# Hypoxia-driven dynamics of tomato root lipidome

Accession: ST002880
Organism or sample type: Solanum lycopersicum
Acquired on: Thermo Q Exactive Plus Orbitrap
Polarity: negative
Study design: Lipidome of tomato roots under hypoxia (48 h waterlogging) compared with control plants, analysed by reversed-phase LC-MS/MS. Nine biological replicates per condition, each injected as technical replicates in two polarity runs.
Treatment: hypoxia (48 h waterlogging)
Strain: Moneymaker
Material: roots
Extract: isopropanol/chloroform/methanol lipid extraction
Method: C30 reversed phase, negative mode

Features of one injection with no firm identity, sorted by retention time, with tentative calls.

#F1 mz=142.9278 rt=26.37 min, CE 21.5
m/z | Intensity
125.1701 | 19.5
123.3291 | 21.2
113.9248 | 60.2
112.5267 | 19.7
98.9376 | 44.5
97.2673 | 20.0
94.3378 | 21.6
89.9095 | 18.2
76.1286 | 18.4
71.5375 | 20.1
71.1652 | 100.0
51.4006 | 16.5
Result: Reads as inorganic or metal-containing ion. A better scan would help confirm this. (p = 0.78)

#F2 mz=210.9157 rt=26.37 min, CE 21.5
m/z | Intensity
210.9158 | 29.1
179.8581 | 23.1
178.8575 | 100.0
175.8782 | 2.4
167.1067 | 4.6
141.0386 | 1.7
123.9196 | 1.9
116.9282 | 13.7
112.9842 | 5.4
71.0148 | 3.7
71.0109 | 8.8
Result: Reads as inorganic or metal-containing ion. (p = 0.80) The spectrum may be mixed.

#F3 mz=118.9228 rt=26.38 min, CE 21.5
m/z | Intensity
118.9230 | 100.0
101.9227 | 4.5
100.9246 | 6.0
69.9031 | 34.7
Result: Reads as inorganic or metal-containing ion. A better scan would help confirm this. (p = 0.78) The spectrum may be mixed.
